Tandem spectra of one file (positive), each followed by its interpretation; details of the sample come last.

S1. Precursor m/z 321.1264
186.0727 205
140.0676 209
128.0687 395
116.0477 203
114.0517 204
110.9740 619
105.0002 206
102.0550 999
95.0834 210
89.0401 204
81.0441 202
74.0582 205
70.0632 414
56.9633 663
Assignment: Tentative composition C12H21N2O8+. Retention 2.3 min.

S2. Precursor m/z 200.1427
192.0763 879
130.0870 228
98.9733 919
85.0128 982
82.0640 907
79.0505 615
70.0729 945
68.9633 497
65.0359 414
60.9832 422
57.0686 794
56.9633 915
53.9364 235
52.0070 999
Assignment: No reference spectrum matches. No confident formula. Low-mass fragments fit 82.0640 C5H8N+. Retention 3.0 min.

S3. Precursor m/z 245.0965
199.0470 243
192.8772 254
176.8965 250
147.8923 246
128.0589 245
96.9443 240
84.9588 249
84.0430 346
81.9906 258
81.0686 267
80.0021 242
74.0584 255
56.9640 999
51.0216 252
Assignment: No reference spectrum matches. No confident formula. Low-mass fragments fit 81.0686 C6H9+. Retention 2.5 min.

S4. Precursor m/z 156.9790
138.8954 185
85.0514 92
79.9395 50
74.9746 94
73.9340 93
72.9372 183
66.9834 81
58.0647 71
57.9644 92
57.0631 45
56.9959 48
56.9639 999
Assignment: Tentative composition C2H5O6S+. This scan alone may not settle the call. Some main peaks are unassigned, so the spectrum may be mixed. Retention 2.3 min.

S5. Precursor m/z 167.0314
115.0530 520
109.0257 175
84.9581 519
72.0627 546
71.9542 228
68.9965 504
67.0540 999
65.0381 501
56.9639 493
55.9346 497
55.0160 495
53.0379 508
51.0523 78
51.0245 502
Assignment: Tentative composition C8H7O4+. This scan alone may not settle the call. Some main peaks are unassigned, so the spectrum may be mixed. Retention 2.8 min.

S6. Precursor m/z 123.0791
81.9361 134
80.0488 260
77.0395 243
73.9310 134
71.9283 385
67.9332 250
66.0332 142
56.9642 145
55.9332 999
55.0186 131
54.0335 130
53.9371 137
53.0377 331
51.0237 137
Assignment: Tentative composition C8H11O+. Some main peaks are unassigned, so the spectrum may be mixed. Retention 0.5 min.

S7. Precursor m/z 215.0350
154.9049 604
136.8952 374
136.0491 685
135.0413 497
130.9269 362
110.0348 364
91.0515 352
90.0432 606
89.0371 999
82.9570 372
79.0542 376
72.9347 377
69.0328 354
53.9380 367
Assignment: Tentative composition C9H11O4S+. Some main peaks are unassigned, so the spectrum may be mixed. Retention 4.9 min.

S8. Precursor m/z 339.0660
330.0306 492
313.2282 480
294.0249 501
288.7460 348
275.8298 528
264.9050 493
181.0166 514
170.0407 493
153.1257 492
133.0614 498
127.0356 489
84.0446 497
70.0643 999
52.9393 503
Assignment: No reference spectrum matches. No confident formula. Low-mass fragments fit 84.0446 C4H6NO+, 70.0643 C4H8N+. Retention 3.6 min.

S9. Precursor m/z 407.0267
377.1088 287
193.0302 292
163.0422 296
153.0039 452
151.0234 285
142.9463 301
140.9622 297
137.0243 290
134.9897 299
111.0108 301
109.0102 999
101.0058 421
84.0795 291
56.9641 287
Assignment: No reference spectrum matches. No confident formula. Low-mass fragments fit 84.0795 C5H10N+. Retention 2.2 min.

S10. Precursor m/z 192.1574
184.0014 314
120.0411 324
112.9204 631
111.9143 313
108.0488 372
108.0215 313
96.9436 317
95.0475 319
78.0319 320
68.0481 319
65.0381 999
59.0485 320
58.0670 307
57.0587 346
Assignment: Tentative composition C9H22NO3+. Some main peaks are unassigned, so the spectrum may be mixed. Retention 2.2 min.

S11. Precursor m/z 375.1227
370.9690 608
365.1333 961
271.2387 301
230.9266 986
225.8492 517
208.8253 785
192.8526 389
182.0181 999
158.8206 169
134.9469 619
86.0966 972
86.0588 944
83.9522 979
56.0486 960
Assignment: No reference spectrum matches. No confident formula. Low-mass fragments fit 86.0966 C5H12N+, 86.0588 C4H8NO+, 56.0486 C3H6N+. Retention 4.0 min.

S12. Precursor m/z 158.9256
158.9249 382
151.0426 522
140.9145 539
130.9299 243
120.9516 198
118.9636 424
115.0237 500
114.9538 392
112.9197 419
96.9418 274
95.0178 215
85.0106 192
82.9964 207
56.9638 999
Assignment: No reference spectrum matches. No confident formula. Precursor loses H2O to 140.9145, CO to 130.9299, CH2O2 to 112.9197. Retention 1.8 min.

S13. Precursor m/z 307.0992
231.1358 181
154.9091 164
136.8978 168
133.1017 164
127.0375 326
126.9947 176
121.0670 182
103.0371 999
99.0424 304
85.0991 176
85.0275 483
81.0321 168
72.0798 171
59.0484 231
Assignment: Tentative composition C12H19O9+. Retention 3.9 min.

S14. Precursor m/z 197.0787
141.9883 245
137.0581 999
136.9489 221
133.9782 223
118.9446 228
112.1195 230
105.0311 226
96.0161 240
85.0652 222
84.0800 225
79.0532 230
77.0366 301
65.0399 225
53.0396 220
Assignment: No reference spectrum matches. No confident formula. Precursor loses C2H4O2 to 137.0581. Low-mass fragments fit 79.0532 C6H7+. Retention 3.4 min.

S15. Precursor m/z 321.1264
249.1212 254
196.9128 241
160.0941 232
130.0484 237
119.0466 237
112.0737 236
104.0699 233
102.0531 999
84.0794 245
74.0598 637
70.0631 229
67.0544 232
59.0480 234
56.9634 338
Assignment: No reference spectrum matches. No confident formula. Low-mass fragments fit 130.0484 C5H8NO3+, 104.0699 C4H10NO2+, 102.0531 C4H8NO2+, 84.0794 C5H10N+, 74.0598 C3H8NO+, 67.0544 C5H7+, 59.0480 C3H7O+. Retention 3.5 min.

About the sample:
Organism: Brachypodium distachyon
MS platform: 6520 Quadrupole Time-of-Flight LC/MS
This injection: strain: Bd21 and SBW25; material: plant growth solution
Study: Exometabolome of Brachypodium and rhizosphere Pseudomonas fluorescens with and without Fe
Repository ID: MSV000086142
